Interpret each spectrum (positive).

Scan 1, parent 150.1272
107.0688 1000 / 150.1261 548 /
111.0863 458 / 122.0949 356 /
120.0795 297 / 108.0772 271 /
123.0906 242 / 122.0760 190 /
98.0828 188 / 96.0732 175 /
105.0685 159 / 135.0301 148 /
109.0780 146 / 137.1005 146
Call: Ion formula probably C10H16N+. Much of the strong signal is not assigned to this ion. Retention time: 639 s.

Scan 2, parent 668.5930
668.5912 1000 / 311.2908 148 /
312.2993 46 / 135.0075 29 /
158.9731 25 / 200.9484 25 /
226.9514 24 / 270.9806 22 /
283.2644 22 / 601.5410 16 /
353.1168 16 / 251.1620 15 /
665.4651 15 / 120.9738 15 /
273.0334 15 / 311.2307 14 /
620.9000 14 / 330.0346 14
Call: Reads as inorganic or metal-containing ion. A better scan would help confirm this. Retention time: 641 s.

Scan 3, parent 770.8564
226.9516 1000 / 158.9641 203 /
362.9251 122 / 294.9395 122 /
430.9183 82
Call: Probably not a sample metabolite as such: salt cluster ion, C11H7O18F6Na10+. Retention time: 645 s.

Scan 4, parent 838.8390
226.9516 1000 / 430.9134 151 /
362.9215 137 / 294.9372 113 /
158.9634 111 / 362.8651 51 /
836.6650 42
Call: Probably not a sample metabolite as such: salt cluster ion, C12H8O20F6Na11+. Retention time: 648 s.

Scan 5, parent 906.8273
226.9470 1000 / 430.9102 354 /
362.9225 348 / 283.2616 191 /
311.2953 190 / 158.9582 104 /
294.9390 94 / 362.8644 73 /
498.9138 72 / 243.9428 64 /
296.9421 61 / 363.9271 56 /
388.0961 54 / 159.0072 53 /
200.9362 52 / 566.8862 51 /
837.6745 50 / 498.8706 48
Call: Probably not a sample metabolite as such: salt cluster ion, C13H9O22F6Na12+. Retention time: 650 s.

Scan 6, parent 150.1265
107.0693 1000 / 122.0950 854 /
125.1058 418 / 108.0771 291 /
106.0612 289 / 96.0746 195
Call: Neutral losses: C2H4 to 122.0950. Formula: undetermined. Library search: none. Retention time: 655 s.

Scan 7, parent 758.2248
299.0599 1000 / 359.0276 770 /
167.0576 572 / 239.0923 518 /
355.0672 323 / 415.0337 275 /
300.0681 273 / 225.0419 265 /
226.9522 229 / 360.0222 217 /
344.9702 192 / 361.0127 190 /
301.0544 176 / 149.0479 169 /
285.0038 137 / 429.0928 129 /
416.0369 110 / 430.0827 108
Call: Reads as siloxane background ion. Retention time: 668 s.

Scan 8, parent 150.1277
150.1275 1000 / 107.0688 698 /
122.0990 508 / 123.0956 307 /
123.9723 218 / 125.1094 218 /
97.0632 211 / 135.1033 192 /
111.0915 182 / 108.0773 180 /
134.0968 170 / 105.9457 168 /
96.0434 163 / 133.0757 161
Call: The ion is C10H16N+. A better scan would help confirm this. Much of the strong signal is not assigned to this ion. Retention time: 673 s.

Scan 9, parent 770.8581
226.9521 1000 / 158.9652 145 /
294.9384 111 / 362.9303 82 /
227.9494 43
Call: Probably not a sample metabolite as such: salt cluster ion, C11H7O18F6Na10+. Retention time: 678 s.

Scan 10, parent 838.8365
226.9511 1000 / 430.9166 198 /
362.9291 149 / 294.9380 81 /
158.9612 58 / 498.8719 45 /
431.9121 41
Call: Probably not a sample metabolite as such: salt cluster ion, C12H8O20F6Na11+. Retention time: 679 s.

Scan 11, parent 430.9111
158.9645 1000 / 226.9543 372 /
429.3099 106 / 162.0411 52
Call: Reads as inorganic or metal-containing ion. Retention time: 680 s.

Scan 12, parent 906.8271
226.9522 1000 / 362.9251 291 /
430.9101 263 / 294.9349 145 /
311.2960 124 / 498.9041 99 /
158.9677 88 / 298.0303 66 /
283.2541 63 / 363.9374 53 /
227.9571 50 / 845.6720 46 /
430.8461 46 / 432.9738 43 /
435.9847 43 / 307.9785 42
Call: Probably not a sample metabolite as such: salt cluster ion, C13H13O26Na14+. Retention time: 681 s.

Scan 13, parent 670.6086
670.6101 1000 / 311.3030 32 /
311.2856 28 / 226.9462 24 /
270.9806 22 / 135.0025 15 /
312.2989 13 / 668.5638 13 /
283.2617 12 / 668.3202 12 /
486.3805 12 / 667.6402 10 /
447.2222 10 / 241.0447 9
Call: Reads as inorganic or metal-containing ion. A better scan would help confirm this. Retention time: 689 s.

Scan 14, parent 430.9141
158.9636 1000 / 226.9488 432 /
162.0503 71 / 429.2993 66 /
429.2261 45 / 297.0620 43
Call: Probably not a sample metabolite as such: salt cluster ion, C6O6F9Na4+. Retention time: 713 s.

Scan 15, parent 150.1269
107.0723 1000 / 150.1298 490 /
122.0931 436 / 96.0820 245 (C6H10N+ (C4H6 lost)) /
125.1084 225 / 134.0942 199 /
121.0889 166 / 120.0781 150 /
123.0982 146 / 106.0657 141 (C7H8N+ (C3H8 lost)) /
148.0827 118 / 98.0856 110 /
135.0984 86 / 97.0798 79 /
117.0396 69 / 118.0613 69
Call: The ion is C10H16N+. A better scan would help confirm this. Retention time: 734 s.
Ranked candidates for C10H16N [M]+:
1,2-diethyl-5-methylpyridin-1-ium, CCc1ccc(C)c[n+]1CC, p=6%
1,5-diethyl-2-methylpyridin-1-ium, CCc1ccc(C)[n+](CC)c1, p=4%
1,3-diethyl-5-methylpyridin-1-ium, CCc1cc(C)c[n+](CC)c1, p=3%
something else, p=87%

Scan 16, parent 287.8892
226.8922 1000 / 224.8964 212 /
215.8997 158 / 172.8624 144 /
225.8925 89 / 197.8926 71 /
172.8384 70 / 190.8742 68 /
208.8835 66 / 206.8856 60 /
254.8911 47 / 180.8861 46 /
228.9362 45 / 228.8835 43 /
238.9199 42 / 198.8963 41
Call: Reads as inorganic or metal-containing ion. Retention time: 760 s.

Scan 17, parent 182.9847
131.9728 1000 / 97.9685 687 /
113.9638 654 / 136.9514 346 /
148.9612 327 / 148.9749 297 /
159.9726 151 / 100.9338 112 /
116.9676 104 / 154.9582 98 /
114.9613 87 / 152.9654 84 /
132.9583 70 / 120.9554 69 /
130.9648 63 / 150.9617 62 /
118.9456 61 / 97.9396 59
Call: Reads as inorganic or metal-containing ion. Retention time: 789 s.

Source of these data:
Source given for the study: animalia
Acquired on: maXis
Preparation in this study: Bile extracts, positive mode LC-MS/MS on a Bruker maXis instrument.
Method: positive mode LC-MS/MS, maXis
Material: bile
Data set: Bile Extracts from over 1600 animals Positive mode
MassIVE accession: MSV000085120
